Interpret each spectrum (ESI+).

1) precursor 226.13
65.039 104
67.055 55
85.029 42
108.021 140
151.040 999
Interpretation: Fragments with one fitting formula: 67.055 C5H7+, 65.039 C5H5+. Retention 507 s.

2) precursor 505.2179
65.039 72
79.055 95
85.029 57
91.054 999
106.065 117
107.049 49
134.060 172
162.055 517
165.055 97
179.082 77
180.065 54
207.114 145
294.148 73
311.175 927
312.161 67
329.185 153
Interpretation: Fragments with one fitting formula: 106.065 C7H8N+, 91.054 C7H7+, 85.029 C4H5O2+, 79.055 C6H7+, 65.039 C5H5+. Retention 509 s.

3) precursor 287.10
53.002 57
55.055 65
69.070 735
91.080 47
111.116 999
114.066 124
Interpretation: Fragments with one fitting formula: 114.066 C4H8N3O+, 69.070 C5H9+, 55.055 C4H7+. Retention 511 s.

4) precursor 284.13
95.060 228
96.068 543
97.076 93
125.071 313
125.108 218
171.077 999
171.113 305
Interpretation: Unknown. Retention 522 s.

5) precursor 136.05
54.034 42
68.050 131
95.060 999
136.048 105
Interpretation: Fragments with one fitting formula: 68.050 C4H6N+. Retention 525 s.

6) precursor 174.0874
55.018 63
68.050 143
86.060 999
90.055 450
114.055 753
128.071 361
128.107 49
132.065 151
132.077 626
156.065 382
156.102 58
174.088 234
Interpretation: Fragments with one fitting formula: 132.065 C5H10NO3+, 128.071 C6H10NO2+, 114.055 C5H8NO2+, 90.055 C3H8NO2+, 86.060 C4H8NO+, 68.050 C4H6N+, 55.018 C3H3O+. Retention 526 s.

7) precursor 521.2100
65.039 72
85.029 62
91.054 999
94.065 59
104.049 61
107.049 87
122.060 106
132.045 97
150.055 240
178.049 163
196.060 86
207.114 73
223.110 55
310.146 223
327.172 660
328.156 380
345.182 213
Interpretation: Fragments with one fitting formula: 122.060 C7H8NO+, 107.049 C7H7O+, 104.049 C7H6N+, 94.065 C6H8N+, 91.054 C7H7+, 85.029 C4H5O2+, 65.039 C5H5+. Retention 527 s.

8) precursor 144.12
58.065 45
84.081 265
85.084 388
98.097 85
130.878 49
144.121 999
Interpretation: Not annotated. Retention 533 s.

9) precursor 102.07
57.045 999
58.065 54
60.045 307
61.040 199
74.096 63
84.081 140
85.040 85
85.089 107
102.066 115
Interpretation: Not annotated. Retention 539 s.

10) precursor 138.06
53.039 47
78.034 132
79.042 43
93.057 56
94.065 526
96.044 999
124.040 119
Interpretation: No annotation. Retention 540 s.

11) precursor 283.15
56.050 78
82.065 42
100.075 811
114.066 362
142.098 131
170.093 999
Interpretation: Fragments with one fitting formula: 170.093 C7H12N3O2+, 142.098 C6H12N3O+, 100.075 C5H10NO+, 56.050 C3H6N+. Retention 543 s.

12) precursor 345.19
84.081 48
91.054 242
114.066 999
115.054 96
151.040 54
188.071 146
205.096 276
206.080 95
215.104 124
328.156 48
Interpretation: Fragments with one fitting formula: 115.054 C9H7+, 114.066 C4H8N3O+, 91.054 C7H7+. Retention 545 s.

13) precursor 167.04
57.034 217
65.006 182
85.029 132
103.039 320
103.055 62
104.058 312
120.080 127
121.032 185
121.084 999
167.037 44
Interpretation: Fragments with one fitting formula: 103.055 C8H7+. Retention 549 s.

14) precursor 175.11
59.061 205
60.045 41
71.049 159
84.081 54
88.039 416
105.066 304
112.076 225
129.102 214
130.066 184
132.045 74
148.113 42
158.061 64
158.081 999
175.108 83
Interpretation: Fragments with one fitting formula: 130.066 C9H8N+, 105.066 C3H9N2O2+, 71.049 C4H7O+. Retention 552 s.

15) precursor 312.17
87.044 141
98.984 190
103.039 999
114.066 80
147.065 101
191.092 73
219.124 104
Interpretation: Fragments with one fitting formula: 114.066 C4H8N3O+, 103.039 C4H7O3+, 87.044 C4H7O2+. Retention 555 s.

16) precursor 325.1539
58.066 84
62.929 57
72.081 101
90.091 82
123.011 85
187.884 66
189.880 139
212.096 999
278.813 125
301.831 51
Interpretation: Fragments with one fitting formula: 90.091 C4H12NO+, 72.081 C4H10N+, 58.066 C3H8N+. Retention 557 s.

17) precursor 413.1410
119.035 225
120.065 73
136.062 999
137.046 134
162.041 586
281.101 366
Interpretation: Fragments with one fitting formula: 162.041 C6H4N5O+, 137.046 C5H5N4O+, 136.062 C5H6N5+, 120.065 C4H10NO3+, 119.035 C5H3N4+. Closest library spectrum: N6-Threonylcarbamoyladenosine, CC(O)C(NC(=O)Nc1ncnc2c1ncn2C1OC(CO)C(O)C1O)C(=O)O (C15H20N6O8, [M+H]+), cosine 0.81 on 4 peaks; too weak to name it. Retention 557 s.

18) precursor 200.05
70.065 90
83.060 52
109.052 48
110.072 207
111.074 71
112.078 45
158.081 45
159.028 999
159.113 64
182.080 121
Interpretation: Fragments with one fitting formula: 110.072 C5H8N3+, 83.060 C4H7N2+, 70.065 C4H8N+. Retention 563 s.

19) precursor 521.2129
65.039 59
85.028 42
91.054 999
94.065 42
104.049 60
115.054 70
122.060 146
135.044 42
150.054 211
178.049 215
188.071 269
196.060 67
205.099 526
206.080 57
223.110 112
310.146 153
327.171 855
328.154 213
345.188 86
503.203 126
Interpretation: Fragments with one fitting formula: 122.060 C7H8NO+, 115.054 C9H7+, 91.054 C7H7+, 65.039 C5H5+. Retention 567 s.

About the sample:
Species: Homo sapiens
Acquired on: Q Exactive
Study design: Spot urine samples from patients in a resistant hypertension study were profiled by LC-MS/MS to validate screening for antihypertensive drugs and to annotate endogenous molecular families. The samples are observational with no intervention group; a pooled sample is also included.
Material: urine
Smoking: NonSmoker
Extract: chloroform/methanol/water (1:3:1)
Clinical group: resistant hypertension patients
Method: pHILIC, Q Exactive, positive mode MS/MS
Study: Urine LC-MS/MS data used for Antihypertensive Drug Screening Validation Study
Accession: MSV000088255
